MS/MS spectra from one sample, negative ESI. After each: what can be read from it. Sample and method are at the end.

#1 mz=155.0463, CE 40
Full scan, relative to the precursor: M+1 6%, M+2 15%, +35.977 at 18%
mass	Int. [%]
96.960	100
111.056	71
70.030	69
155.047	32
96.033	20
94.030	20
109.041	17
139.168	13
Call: Ion formula C6H7N2O3-; adduct and structure open. Observed at 2.4 min.
Peak assignments: m/z 70.030 C3H4NO- (C3H3NO2 lost); m/z 94.030 C5H4NO- (CH3NO2 lost); m/z 96.033 C4H4N2O-•; m/z 109.041 C5H5N2O- (CH2O2 lost); m/z 111.056 C5H7N2O- (CO2 lost); m/z 155.047 precursor

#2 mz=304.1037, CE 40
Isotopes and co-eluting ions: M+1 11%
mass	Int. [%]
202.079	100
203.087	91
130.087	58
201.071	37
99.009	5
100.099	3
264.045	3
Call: Small ions: 130.087 C6H12NO2-, 99.009 C4H3O3-. No confident formula. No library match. Observed at 2.3 min.

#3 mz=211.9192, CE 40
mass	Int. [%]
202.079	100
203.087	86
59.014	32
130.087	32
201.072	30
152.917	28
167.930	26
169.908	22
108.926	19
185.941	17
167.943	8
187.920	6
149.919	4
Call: Likely inorganic or metal-containing ion. The spectrum may be mixed. Observed at 2.6 min.

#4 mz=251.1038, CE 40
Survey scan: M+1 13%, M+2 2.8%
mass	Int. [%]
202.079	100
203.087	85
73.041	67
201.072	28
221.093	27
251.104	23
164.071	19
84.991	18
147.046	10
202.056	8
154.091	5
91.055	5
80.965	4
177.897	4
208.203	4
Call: Neutral losses: CH2O to 221.093. Small ions: 91.055 C7H7-, 73.041 C2H5N2O-. No confident formula. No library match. Observed at 2.4 min.

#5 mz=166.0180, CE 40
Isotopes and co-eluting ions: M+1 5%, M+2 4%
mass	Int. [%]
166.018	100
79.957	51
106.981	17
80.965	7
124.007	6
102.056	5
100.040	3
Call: Likely N-Acetyltaurine, CC(=O)NCCS(=O)(=O)O (C4H9NO4S, [M-H]-). Class: Organic sulfonic acids and derivatives. Observed at 2.4 min.
Ranked candidates for C4H9NO4S [M-H]-: N-Acetyltaurine, CC(=O)NCCS(=O)(=O)O: 0.74; not listed: 0.26
Peak assignments: m/z 80.965 HO3S- (C4H7NO lost); m/z 100.040 C4H6NO2- (H2O2S lost); m/z 102.056 C4H8NO2- (O2S lost); m/z 106.981 C2H3O3S- (C2H5NO lost); m/z 124.007 C2H6NO3S- taurine; m/z 166.018 precursor

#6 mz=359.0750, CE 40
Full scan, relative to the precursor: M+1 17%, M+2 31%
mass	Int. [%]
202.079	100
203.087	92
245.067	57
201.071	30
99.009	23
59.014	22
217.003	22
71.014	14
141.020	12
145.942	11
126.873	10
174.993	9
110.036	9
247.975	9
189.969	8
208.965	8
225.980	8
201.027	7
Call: Small ions: 141.020 C6H5O4-, 110.036 C4H4N3O-, 99.009 C4H3O3-, 71.014 C3H3O2-, 59.014 C2H3O2-. No confident formula. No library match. Observed at 2.4 min.

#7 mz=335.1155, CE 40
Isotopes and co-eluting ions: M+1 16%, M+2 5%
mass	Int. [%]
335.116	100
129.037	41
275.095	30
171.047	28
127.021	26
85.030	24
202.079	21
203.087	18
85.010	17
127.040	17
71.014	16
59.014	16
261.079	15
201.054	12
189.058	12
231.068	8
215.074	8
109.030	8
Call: Neutral losses: C2H4O2 to 275.095, C6H10O4 to 189.058. Small ions: 127.040 C6H7O3-, 109.030 C6H5O2-, 85.030 C4H5O2-, 71.014 C3H3O2-, 59.014 C2H3O2-. No confident formula. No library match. Observed at 2.3 min.

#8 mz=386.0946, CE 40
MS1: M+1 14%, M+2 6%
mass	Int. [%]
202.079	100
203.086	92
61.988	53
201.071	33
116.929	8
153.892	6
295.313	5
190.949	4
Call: Neutral losses: C12H20O10 to 61.988. Candidate ion formulas, none certain: C15H21N3O5PS- (score 0.29, explains 77%). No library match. Observed at 2.4 min.

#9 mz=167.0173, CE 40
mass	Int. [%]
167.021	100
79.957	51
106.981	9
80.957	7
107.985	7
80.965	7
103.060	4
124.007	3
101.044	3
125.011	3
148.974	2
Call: Likely inorganic or metal-containing ion. The spectrum may be mixed. Observed at 2.4 min.

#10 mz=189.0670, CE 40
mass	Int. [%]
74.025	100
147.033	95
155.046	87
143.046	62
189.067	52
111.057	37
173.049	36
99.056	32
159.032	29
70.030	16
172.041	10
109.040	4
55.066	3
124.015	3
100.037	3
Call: Best ion formula, uncertain: C10H9N2O2-. The spectrum may be mixed. Observed at 2.4 min.
Peak assignments: m/z 70.030 C3H4NO- (C7H5NO lost); m/z 74.025 C2H4NO2- (C8H5N lost); m/z 109.040 C5H5N2O- (C5H4O lost); m/z 147.033 C8H5NO2-•; m/z 159.032 C9H5NO2-•; m/z 172.041 C10H6NO2- (NH3 lost); m/z 173.049 C10H7NO2-•; m/z 189.067 precursor

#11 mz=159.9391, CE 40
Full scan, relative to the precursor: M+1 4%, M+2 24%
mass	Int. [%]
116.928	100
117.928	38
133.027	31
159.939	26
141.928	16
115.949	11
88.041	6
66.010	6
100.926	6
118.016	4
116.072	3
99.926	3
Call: Likely inorganic or metal-containing ion. Observed at 2.5 min.

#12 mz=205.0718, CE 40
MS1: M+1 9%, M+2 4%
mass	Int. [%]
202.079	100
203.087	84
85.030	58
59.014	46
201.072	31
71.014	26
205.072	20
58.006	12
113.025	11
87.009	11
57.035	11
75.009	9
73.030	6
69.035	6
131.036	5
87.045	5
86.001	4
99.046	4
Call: Best ion formula, uncertain: C8H13O6-. This ion alone may not settle the call. Some main peaks are unassigned, so the spectrum may be mixed. Observed at 2.4 min.

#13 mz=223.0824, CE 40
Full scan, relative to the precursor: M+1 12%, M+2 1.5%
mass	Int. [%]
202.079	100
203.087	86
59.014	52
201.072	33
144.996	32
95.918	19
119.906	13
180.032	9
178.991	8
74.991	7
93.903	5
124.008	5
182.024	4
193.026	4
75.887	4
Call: Ion formula C8H15O7-; adduct and structure open. This ion alone may not settle the call. Some main peaks are unassigned, so the spectrum may be mixed. Observed at 2.3 min.

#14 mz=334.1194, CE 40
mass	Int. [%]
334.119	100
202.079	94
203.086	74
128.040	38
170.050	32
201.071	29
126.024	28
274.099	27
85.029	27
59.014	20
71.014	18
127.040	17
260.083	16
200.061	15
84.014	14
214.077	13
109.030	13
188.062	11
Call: Neutral losses: C2H4O2 to 274.099, C6H10O4 to 188.062. Small ions: 127.040 C6H7O3-, 109.030 C6H5O2-, 85.029 C4H5O2-, 71.014 C3H3O2-, 59.014 C2H3O2-. No confident formula. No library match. Observed at 2.3 min.

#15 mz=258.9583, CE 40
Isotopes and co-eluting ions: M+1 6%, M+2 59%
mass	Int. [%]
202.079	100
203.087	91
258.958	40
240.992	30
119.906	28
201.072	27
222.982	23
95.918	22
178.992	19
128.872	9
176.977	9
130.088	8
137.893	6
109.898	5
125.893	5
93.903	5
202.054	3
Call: Neutral losses: HCl to 222.982, HPO3 to 178.992. No confident formula. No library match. Observed at 2.4 min.

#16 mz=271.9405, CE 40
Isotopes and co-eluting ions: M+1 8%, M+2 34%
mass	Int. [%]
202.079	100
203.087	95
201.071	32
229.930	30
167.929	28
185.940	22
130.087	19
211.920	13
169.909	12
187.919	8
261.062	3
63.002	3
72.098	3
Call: Neutral losses: C2H2O to 229.930, C2H4O2 to 211.920, C3H2O3 to 185.940. No confident formula. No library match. Observed at 2.6 min.

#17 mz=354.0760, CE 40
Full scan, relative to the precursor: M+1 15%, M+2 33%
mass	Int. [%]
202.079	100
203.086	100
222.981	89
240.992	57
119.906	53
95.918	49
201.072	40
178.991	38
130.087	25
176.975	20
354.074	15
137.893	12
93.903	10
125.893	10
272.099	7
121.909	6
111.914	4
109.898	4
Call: Small ions: 130.087 C6H12NO2-. Candidate ion formulas, none certain: C14H16N3O6S- (score 0.14, explains 45%). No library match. Observed at 2.5 min.

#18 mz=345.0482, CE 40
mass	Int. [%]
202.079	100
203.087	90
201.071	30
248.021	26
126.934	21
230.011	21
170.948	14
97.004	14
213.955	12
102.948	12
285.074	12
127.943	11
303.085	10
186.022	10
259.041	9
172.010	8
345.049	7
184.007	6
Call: No confident formula. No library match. The spectrum may be mixed. Observed at 2.5 min.

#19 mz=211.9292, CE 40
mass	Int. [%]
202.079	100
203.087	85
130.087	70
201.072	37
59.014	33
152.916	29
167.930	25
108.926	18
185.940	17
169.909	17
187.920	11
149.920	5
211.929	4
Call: No confident formula. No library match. The spectrum may be mixed. Observed at 2.5 min.

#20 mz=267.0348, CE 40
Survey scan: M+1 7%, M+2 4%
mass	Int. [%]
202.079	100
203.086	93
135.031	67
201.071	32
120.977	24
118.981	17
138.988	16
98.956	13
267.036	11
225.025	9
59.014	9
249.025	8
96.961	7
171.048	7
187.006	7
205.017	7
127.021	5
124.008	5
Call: Neutral losses: C6H10O4 to 120.977. Small ions: 135.031 C5H3N4O-, 59.014 C2H3O2-. No confident formula. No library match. Observed at 2.4 min.

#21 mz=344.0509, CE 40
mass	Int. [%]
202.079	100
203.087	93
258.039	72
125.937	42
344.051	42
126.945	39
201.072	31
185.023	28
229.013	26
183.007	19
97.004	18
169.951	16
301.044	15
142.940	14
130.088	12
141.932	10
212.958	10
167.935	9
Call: Candidate ion formulas, none certain: C16H11FN3O3S- (score 0.95, explains 50%). Top candidate: [M-H]- of C16H12FN3O3S. Under C16H11FN3O3S-: fragments: 258.039 C14H9FNOS-, 229.013 C13H6FOS-, 97.004 C3HN2O2-. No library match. Observed at 2.5 min.

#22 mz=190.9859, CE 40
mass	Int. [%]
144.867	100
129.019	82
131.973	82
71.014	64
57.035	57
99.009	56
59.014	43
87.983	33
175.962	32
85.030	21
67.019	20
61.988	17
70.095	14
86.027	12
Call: Small ions: 99.009 C4H3O3-, 71.014 C3H3O2-, 59.014 C2H3O2-. No confident formula. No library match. The spectrum may be mixed. Observed at 2.5 min.

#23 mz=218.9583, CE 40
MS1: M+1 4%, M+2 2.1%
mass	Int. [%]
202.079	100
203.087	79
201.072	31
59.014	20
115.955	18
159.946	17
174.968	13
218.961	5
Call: Neutral losses: CO2 to 174.968. No confident formula. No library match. Observed at 2.6 min.

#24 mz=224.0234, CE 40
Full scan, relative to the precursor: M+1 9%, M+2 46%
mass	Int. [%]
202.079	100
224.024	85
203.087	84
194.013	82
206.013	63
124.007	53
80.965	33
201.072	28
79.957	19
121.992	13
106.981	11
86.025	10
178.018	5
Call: Ion C6H10NO6S-, likely [M+HCOO]- of C5H9NO4S; structure open. This ion alone may not settle the call. Observed at 2.3 min.
Peak assignments: m/z 80.965 HO3S- (C6H9NO3 lost); m/z 86.025 C3H4NO2- (C3H6O4S lost); m/z 106.981 C2H3O3S- (C4H7NO3 lost); m/z 121.992 C2H4NO3S- (C4H6O3 lost); m/z 124.007 C2H6NO3S- (C4H4O3 lost); m/z 178.018 C5H8NO4S- (CH2O2 lost); m/z 194.013 C5H8NO5S- (CH2O lost); m/z 206.013 C6H8NO5S- (H2O lost); m/z 224.024 precursor

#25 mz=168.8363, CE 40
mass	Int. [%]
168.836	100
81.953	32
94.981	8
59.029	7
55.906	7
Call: Likely inorganic or metal-containing ion. The spectrum may be mixed. Observed at 2.4 min.

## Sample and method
Mass spectrometer: Thermo Orbitrap Exploris 120
Run type: pooled QC
This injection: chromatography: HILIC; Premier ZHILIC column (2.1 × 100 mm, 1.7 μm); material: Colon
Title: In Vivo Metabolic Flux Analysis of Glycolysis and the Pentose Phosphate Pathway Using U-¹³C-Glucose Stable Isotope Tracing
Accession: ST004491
